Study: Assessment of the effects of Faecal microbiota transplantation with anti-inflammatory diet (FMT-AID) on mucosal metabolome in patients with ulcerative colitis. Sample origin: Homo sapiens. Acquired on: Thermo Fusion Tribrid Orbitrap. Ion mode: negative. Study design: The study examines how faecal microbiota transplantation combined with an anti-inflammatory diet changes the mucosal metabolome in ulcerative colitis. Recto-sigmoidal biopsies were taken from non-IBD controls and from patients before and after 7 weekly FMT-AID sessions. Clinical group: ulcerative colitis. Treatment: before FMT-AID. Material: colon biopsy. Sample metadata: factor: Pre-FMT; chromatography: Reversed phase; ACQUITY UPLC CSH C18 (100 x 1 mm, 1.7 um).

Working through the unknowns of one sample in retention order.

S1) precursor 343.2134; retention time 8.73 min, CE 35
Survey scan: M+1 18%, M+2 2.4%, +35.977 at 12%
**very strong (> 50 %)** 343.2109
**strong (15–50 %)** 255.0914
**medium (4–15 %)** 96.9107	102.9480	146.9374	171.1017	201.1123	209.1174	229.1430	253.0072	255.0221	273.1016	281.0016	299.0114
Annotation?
Best ion formula, uncertain: C18H31O6-. The call may need more than this one scan.

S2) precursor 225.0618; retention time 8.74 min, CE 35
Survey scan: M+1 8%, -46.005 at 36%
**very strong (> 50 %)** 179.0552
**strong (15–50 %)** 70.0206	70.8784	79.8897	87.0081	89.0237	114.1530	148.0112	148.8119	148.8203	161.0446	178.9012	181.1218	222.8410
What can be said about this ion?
Composition C7H13O8-; not identified further. Much of the strong signal is not assigned to this ion.

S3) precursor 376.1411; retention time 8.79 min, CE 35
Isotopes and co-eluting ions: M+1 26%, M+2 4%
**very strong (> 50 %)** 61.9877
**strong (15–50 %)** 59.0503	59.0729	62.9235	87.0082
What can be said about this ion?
Best ion formula, uncertain: C19H22NO7-. Confidence 0.59.
Assigned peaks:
87.0082: C3H3O3-
59.0503: C3H7O-

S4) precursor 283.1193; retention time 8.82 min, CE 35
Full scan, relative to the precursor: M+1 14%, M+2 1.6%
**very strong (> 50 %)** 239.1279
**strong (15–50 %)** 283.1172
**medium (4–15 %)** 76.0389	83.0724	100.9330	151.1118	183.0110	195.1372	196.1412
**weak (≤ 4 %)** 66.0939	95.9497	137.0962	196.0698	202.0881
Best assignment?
Best ion formula, uncertain: C14H19O6-. This ion alone may not settle the call. Confidence 0.63.
Assigned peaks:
283.1172: precursor
239.1279: C13H19O4- loss of CO2
195.1372: C12H19O2- loss of C2O4
151.1118: C10H15O-

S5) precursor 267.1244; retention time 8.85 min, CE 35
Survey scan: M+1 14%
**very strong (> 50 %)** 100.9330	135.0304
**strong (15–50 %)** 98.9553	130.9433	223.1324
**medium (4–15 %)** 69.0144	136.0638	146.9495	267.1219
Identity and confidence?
Precursor loses CO2 to 223.1324.

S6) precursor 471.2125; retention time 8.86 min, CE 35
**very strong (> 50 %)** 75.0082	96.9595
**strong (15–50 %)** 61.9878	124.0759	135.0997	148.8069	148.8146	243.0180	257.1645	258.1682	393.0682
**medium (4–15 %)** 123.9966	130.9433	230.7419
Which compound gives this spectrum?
No annotation. The spectrum may be mixed.

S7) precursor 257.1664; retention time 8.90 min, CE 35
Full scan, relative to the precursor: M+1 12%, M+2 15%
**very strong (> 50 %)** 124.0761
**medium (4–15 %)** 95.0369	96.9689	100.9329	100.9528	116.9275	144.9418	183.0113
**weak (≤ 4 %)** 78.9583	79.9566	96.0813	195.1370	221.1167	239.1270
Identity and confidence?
Ranked ion formulas (unconfirmed): C16H21N2O- (37% of fragment height). The first would be C16H22N2O as [M-H]-.

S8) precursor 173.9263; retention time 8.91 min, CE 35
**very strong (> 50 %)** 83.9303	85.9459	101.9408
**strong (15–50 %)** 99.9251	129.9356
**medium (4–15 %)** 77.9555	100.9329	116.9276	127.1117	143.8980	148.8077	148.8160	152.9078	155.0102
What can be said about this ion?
Likely inorganic or metal-containing ion. Confidence 0.80.

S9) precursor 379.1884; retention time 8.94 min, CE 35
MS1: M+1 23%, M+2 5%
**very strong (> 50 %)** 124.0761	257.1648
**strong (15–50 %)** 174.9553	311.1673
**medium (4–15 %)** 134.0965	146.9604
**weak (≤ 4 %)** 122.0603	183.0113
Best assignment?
Not annotated.

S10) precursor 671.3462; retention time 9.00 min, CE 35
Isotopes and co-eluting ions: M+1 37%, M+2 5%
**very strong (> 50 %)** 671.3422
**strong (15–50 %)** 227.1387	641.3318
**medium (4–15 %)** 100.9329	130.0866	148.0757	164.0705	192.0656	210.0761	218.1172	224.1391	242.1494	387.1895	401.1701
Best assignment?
Precursor loses CH2O to 641.3318. Ranked ion formulas (unconfirmed): C38H47N4O7- (91% of fragment height).

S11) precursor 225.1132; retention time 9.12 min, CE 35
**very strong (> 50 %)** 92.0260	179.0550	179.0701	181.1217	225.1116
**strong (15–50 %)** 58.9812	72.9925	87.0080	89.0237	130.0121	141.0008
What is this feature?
Best ion formula, uncertain: C12H17O4-. Confidence 0.75. The spectrum may be mixed.
Candidates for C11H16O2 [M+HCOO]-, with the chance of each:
Dihydroactinidiolide, CC1(C)CCCC2(C)OC(=O)C=C12 0.20
other 0.80
Assigned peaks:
225.1116: precursor
181.1217: C11H17O2- loss of CO2
179.0701: C10H11O3- loss of C2H6O
92.0260: C6H4O-•
89.0237: C3H5O3-
87.0080: C3H3O3-
72.9925: C2HO3-

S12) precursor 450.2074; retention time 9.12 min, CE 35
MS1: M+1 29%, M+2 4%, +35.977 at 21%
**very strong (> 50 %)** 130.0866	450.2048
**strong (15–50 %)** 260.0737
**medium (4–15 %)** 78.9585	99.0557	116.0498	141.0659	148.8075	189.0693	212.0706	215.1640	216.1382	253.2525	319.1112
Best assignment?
Ranked ion formulas (unconfirmed): C22H32N3O5S- (76% of fragment height).

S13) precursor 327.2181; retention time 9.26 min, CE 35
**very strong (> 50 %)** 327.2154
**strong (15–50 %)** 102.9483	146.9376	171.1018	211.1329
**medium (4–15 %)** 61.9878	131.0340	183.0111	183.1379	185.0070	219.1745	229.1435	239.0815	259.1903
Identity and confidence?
Best ion formula, uncertain: C18H31O5-. The spectrum may be mixed.

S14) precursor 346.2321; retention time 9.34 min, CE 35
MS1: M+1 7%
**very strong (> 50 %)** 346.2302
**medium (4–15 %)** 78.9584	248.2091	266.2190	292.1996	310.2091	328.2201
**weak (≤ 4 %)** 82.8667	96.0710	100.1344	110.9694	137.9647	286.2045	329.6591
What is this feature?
Composition C18H33O6-; not identified further. What was isolated is the M+1 isotope of that ion.

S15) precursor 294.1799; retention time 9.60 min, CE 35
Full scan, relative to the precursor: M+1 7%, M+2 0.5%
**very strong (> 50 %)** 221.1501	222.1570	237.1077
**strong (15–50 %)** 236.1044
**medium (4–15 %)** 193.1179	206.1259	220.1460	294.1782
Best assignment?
Composition C17H25O4-; not identified further. What was isolated is the M+1 isotope of that ion.

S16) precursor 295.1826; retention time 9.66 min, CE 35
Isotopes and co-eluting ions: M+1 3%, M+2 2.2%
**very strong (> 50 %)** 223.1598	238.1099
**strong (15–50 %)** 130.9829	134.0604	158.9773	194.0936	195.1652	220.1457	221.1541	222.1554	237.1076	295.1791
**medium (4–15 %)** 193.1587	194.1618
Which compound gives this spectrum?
Best ion formula, uncertain: C17H25O4-. What was isolated is the M+2 isotope of that ion.

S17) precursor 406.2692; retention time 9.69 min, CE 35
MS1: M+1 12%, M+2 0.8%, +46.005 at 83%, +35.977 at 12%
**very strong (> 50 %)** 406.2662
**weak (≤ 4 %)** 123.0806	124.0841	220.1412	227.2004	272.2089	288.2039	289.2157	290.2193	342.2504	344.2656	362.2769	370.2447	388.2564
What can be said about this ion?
Composition C24H37O5-; not identified further. What was isolated is the M+1 isotope of that ion.

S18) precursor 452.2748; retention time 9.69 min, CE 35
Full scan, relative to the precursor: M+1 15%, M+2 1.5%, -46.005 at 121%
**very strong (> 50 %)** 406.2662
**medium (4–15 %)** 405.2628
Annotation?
Composition C25H39O7-; not identified further. What was isolated is the M+1 isotope of that ion.

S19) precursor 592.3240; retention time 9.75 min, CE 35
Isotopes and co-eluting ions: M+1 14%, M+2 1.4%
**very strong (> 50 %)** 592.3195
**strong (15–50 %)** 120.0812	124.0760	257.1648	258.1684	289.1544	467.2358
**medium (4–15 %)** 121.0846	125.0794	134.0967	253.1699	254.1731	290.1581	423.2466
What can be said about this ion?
Likely formula C33H44N4O6 ([M-H]-, ion C33H43N4O6-). Likely class: Tetrapyrroles and derivatives. What was isolated is the M+1 isotope of that ion. Confidence 0.91.

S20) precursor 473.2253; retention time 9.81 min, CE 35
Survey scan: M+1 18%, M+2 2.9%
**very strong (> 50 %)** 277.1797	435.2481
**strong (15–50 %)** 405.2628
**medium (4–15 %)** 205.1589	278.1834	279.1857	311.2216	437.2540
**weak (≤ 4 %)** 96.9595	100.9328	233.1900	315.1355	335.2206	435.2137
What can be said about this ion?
Likely formula C23H36N2O6 ([M+Cl]-, ion C23H36ClN2O6-). What was isolated is the M+2 isotope of that ion. Confidence 0.71.

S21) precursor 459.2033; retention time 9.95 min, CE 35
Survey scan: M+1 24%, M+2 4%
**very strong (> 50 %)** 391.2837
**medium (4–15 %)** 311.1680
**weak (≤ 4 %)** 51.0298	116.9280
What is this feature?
Best ion formula, uncertain: C25H31O8-. A better scan would help confirm this. Much of the strong signal is not assigned to this ion.

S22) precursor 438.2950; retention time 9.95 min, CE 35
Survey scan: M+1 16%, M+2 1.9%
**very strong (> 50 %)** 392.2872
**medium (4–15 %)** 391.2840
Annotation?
Composition C25H41O6-; not identified further. What was isolated is the M+1 isotope of that ion.

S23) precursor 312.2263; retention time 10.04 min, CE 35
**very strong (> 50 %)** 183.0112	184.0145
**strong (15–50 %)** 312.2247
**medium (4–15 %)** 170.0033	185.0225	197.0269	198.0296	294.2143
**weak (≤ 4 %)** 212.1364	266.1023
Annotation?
Composition C18H31O4-; not identified further. What was isolated is the M+1 isotope of that ion. The spectrum may be mixed.

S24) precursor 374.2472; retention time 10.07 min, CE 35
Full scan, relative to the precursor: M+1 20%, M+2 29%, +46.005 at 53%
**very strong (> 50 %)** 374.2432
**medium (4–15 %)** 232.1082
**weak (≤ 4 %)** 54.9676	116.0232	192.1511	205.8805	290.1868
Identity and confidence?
Best ion formula, uncertain: C21H32N3O3-. A better scan would help confirm this. Confidence 0.72.
Candidates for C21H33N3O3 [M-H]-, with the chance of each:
CC(C)(C)C(=O)Nc1cc(NC(=O)C(C)(C)C)cc(NC(=O)C(C)(C)C)c1 0.31
CC(C)(C)C(=O)Nc1ccc(NC(=O)C(C)(C)C)c(NC(=O)C(C)(C)C)c1 0.03
other 0.66
Assigned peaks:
374.2432: precursor
232.1082: C12H14N3O2-
192.1511: C13H20O-•

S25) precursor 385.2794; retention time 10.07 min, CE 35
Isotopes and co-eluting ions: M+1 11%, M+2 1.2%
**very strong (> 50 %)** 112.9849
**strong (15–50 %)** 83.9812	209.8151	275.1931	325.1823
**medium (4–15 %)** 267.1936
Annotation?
Composition C21H38NO5-; not identified further. What was isolated is the M+1 isotope of that ion.

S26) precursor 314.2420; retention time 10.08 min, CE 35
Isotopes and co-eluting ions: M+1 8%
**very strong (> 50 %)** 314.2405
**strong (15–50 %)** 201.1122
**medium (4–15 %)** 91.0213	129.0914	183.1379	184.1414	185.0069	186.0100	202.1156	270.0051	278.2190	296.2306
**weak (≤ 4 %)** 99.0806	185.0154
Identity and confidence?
Composition C18H33O4-; not identified further. What was isolated is the M+1 isotope of that ion.

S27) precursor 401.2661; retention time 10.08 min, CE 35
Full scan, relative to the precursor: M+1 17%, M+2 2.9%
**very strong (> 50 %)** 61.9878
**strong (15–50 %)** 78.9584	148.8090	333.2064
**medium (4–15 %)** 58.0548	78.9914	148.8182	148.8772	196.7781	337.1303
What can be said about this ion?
Ranked ion formulas (unconfirmed): C20H37N2O6- (31% of fragment height).

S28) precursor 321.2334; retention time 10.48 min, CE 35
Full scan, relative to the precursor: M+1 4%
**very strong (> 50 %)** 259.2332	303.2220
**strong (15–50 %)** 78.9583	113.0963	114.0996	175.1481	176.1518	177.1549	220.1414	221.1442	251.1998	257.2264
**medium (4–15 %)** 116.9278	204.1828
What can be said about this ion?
Unassigned.

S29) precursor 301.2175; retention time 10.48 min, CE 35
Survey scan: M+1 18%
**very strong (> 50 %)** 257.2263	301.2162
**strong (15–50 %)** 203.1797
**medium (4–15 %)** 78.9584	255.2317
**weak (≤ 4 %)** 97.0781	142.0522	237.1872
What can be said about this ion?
Likely formula C20H30O2 ([M-H]-, ion C20H29O2-). Likely class: Fatty Acyls. Confidence 0.94.
Assigned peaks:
301.2162: precursor
257.2263: C19H29- loss of CO2
203.1797: C15H23- loss of C5H6O2
